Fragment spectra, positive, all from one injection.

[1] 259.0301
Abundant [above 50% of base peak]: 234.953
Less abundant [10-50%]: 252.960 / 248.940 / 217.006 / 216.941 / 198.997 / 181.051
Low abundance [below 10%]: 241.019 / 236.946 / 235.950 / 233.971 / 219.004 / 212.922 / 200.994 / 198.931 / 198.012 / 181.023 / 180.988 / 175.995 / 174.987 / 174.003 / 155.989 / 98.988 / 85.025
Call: Likely inorganic or metal-containing ion. Observed at 2.4 min.

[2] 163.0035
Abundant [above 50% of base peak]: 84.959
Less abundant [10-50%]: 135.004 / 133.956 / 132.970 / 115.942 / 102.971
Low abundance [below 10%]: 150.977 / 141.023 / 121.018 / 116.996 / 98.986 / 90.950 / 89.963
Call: Likely inorganic or metal-containing ion. Observed at 12.3 min.

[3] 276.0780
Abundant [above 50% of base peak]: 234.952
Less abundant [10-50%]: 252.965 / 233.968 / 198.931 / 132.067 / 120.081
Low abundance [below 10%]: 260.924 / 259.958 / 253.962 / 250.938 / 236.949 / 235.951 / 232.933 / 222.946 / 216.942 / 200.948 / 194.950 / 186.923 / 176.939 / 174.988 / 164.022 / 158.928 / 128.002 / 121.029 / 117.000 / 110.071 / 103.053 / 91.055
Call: Likely metal adduct ion. Observed at 0.7 min.

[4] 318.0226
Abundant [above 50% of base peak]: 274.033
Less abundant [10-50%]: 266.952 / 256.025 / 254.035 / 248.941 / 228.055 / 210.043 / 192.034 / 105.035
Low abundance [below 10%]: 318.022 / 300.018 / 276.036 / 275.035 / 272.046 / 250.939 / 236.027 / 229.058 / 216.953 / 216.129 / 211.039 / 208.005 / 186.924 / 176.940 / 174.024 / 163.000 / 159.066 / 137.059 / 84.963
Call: Neutral losses: CO2 to 274.033. Formula candidates: C10H12N3O5S2+ 0.23. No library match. Observed at 1.6 min.

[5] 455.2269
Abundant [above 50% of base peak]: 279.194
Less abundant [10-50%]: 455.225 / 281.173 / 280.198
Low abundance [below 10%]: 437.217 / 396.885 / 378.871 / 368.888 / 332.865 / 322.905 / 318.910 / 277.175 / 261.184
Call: Ion formula probably C21H36NaO9+. Observed at 4.0 min.
Assigned peaks: 455.225 = C21H36NaO9+ precursor; 437.217 = C21H34NaO8+; 279.194 = C15H28NaO3+; 277.175 = C15H26NaO3+

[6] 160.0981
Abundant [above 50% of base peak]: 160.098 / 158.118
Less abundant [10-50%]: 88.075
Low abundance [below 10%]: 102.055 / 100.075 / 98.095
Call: Composition C7H14NO3+; not identified further. This scan alone may not settle the call. Observed at 0.3 min.

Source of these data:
Organism: Homo sapiens
Instrument: impact
Method: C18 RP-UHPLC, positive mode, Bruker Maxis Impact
Material: Urine
Clinical group: type 1 diabetes
Study: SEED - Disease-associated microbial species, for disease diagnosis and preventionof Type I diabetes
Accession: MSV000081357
